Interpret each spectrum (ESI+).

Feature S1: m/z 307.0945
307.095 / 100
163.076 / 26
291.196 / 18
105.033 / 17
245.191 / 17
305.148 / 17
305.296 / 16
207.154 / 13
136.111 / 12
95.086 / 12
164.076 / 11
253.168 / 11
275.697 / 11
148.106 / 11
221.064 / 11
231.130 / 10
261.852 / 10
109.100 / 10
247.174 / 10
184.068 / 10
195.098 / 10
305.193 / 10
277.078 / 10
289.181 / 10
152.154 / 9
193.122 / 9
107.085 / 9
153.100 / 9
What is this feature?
Ion formula probably C17H16NaO4+. A better scan would help confirm this. RT 356 s.

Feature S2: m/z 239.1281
163.076 / 100 <C10H11O2+>
105.033 / 51 <C7H5O+>
164.078 / 26
95.050 / 18 <C6H7O+>
207.129 / 18
105.054 / 17 <C4H9O3+>
85.103 / 16
195.099 / 16
144.076 / 16
221.118 / 16 <C13H17O3+>
106.040 / 15
228.165 / 15
152.037 / 14
178.995 / 13
117.091 / 12 <C6H13O2+>
203.179 / 12
141.000 / 11
81.069 / 11 <C6H9+>
151.094 / 10
77.037 / 10 <C6H5+>
178.123 / 9
208.086 / 9
226.112 / 9
162.006 / 9
223.094 / 9
237.221 / 7
142.133 / 4
235.131 / 3
Best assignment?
C13H19O4+; most likely C13H18O4 as [M+H]+. No structure assigned. Likely class: Benzene and substituted derivatives. RT 357 s.
Ranked candidates for C13H18O4 [M+H]+: 1-(2-hydroxypropoxy)propan-2-yl benzoate, CC(O)COCC(C)OC(=O)c1ccccc1, p=0.19 | (2,4-dihydroxy-3-methylpentyl) benzoate, CC(O)C(C)C(O)COC(=O)c1ccccc1, p=0.04 | not listed, p=0.77

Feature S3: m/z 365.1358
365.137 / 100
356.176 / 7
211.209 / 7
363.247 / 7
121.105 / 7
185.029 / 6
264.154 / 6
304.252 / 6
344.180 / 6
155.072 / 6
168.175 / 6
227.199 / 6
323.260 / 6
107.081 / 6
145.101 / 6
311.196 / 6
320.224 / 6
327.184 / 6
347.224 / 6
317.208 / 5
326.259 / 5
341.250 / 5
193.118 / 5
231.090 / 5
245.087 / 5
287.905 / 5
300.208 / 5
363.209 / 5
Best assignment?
Ion formula probably C20H22NaO5+. Another ion of the same compound would help confirm this. RT 358 s.

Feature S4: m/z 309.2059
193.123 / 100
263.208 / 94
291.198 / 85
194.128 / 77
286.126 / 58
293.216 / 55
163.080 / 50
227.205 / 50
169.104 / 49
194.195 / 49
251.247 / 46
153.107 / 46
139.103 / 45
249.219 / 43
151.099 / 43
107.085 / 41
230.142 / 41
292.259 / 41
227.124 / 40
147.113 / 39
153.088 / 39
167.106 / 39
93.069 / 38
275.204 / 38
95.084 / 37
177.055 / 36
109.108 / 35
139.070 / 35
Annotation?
Ion formula probably C18H29O4+. Much of the strong signal is not assigned to this ion. RT 360 s.

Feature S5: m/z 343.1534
163.076 / 100 <C10H11O2+>
105.034 / 26 <C7H5O+>
164.079 / 13
106.036 / 6
341.350 / 4
296.294 / 2
What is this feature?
[M+H]+ of C20H22O5; a weak lead is Di(propylene glycol) dibenzoate, CC(COCC(C)OC(=O)c1ccccc1)OC(=O)c1ccccc1 or something close to it. A better scan would help confirm this. RT 361 s.
Ranked candidates for C20H22O5 [M+H]+: Di(propylene glycol) dibenzoate, CC(COCC(C)OC(=O)c1ccccc1)OC(=O)c1ccccc1, p=0.35 | 3-(3-benzoyloxypropoxy)propyl benzoate, O=C(OCCCOCCCOC(=O)c1ccccc1)c1ccccc1, p=0.05 | 2-(2-benzoyloxypropoxy)propyl benzoate, CC(COC(=O)c1ccccc1)OCC(C)OC(=O)c1ccccc1, p=0.05 | not listed, p=0.55

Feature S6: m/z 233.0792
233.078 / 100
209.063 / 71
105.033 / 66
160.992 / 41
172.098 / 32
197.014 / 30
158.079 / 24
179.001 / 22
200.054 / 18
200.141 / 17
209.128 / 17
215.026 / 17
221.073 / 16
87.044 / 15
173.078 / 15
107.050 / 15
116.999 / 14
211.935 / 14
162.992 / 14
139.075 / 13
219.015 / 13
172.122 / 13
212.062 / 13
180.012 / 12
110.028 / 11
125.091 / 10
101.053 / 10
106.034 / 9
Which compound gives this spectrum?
Composition C11H14NaO4+; not identified further. Another ion of the same compound would help confirm this. Much of the strong signal is not assigned to this ion. RT 361 s.

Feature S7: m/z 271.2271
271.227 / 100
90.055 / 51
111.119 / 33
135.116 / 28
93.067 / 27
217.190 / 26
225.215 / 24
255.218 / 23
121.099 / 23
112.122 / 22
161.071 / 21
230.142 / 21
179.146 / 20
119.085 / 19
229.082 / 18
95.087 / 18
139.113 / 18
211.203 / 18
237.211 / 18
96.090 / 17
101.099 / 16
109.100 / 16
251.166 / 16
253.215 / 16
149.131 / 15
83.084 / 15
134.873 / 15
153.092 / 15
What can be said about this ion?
Ion formula probably C16H31O3+. Much of the strong signal is not assigned to this ion. RT 361 s.

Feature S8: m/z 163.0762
163.076 / 100 <precursor>
105.034 / 54 <C7H5O+>
106.037 / 4
What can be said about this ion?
Ion formula probably C10H11O2+. A better scan would help confirm this. RT 362 s.
Ranked candidates for C10H10O2 [M+H]+: Allyl benzoate, C=CCOC(=O)c1ccccc1, p=0.35 | Benzoylacetone, CC(=O)CC(=O)c1ccccc1, p=0.12 | not listed, p=0.53

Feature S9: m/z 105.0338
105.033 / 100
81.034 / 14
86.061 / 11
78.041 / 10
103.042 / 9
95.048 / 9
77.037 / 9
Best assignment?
Ion formula probably C7H5O+. A better scan would help confirm this. RT 365 s.

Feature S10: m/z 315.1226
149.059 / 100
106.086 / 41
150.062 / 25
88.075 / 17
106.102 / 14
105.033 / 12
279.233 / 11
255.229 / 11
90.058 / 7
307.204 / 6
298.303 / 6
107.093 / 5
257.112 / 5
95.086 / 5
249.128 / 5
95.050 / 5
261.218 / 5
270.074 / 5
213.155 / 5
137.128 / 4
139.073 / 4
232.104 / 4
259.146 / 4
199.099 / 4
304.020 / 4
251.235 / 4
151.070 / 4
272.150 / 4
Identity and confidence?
Ion formula probably C18H19O5+. A better scan would help confirm this. Much of the strong signal is not assigned to this ion. RT 367 s.

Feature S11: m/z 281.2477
263.240 / 100
111.117 / 51 <C8H15+>
97.101 / 48 <C7H13+>
245.225 / 46 <C18H29+>
264.240 / 43
281.249 / 40 <precursor>
151.111 / 38 <C10H15O+>
125.134 / 36 <C9H17+>
95.085 / 34 <C7H11+>
193.159 / 30 <C13H21O+>
123.117 / 24 <C9H15+>
109.103 / 23
111.081 / 22 <C7H11O+>
147.117 / 21 <C11H15+>
179.145 / 21
120.088 / 19
149.132 / 19 <C11H17+>
155.105 / 18
139.150 / 18 <C10H19+>
133.105 / 18
105.069 / 17 <C8H9+>
163.147 / 17 <C12H19+>
165.134 / 17
197.154 / 17 <C12H21O2+>
165.167 / 16
83.084 / 15
185.151 / 15
208.178 / 15
Identity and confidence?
Composition C18H33O2+; not identified further. RT 379 s.

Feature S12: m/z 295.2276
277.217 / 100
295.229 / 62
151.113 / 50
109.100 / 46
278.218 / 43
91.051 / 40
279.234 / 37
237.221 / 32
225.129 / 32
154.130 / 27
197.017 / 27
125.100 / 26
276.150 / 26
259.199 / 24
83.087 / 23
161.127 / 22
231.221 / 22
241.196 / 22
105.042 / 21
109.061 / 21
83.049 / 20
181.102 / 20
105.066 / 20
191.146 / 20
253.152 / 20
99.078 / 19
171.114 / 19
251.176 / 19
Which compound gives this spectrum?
Composition C18H31O3+; not identified further. Much of the strong signal is not assigned to this ion. RT 379 s.

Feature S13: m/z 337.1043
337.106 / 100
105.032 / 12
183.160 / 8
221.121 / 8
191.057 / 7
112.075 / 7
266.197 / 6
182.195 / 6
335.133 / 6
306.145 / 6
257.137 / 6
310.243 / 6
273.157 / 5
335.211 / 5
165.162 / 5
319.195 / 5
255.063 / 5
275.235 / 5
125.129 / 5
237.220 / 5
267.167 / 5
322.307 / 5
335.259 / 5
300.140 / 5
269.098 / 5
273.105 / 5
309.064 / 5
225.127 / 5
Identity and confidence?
Composition C18H18NaO5+; not identified further. Another ion of the same compound would help confirm this. RT 383 s.

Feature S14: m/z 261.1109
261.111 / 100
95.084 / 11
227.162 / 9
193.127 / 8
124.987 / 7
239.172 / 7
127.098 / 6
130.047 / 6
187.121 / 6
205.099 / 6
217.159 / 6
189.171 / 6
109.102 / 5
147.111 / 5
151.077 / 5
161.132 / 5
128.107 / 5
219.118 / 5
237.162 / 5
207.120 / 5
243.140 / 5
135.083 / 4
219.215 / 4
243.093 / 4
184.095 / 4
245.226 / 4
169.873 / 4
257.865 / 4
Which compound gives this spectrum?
Ion formula probably C13H18NaO4+. Another ion of the same compound would help confirm this. RT 384 s.

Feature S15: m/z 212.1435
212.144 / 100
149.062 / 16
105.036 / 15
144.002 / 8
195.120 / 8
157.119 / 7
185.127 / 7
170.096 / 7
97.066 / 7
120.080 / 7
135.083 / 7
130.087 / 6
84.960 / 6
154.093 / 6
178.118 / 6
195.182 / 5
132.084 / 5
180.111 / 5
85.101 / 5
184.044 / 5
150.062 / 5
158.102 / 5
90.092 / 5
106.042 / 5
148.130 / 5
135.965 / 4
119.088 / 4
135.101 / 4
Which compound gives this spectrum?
Ion formula probably C15H18N+. A better scan would help confirm this. RT 391 s.

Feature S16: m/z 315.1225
149.060 / 100 <C9H9O2+>
135.116 / 16 <C10H15+>
280.236 / 15
297.242 / 14
109.101 / 12 <C8H13+>
150.060 / 11
205.197 / 10
95.086 / 9 <C7H11+>
297.205 / 8
149.088 / 7
171.104 / 7
268.785 / 7
153.130 / 7
183.139 / 7
193.127 / 7
261.228 / 7
121.101 / 6 <C9H13+>
234.247 / 6
105.035 / 6 <C7H5O+>
223.103 / 6
279.237 / 6
118.834 / 6
195.138 / 6
254.140 / 6
155.146 / 6
170.013 / 6
269.271 / 6
93.073 / 6
Which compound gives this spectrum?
Ion formula probably C18H19O5+. RT 392 s.
Ranked candidates for C18H18O5 [M+H]+: Diethylene glycol dibenzoate, O=C(OCCOCCOC(=O)c1ccccc1)c1ccccc1, p=0.40 | not listed, p=0.60

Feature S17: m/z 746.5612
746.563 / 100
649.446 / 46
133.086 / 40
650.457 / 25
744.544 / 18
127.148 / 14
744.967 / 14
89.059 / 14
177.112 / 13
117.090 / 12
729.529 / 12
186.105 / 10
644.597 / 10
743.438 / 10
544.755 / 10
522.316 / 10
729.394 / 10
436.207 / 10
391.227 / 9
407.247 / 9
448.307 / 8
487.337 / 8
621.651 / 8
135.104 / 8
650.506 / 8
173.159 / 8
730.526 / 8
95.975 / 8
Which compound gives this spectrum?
Ion formula probably C37H80NO13+. A better scan would help confirm this. RT 393 s.

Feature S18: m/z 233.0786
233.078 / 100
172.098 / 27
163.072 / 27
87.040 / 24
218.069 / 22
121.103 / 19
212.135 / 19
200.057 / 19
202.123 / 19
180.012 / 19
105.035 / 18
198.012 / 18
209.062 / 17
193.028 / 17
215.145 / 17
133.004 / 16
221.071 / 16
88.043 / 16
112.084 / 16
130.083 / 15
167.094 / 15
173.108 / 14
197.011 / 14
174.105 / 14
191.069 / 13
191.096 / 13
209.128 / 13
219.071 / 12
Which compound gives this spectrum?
Ion formula probably C11H14NaO4+. Another ion of the same compound would help confirm this. Much of the strong signal is not assigned to this ion. RT 393 s.

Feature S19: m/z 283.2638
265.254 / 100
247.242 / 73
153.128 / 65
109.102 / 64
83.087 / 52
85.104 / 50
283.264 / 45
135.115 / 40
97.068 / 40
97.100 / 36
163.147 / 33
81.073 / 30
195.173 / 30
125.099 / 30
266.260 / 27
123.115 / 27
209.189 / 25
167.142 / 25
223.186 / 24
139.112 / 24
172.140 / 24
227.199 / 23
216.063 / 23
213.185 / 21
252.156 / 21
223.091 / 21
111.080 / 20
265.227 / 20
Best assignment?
Composition C18H35O2+; not identified further. Much of the strong signal is not assigned to this ion. RT 395 s.

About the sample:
Organism: Homo sapiens
Acquired on: maXis (Bruker Daltonics maXis series)
Preparation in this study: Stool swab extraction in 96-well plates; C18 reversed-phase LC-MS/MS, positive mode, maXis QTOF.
Run details: material: human stool
Project: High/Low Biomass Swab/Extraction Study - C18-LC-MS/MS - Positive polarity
Keywords: HighBiomass, LowBiomass
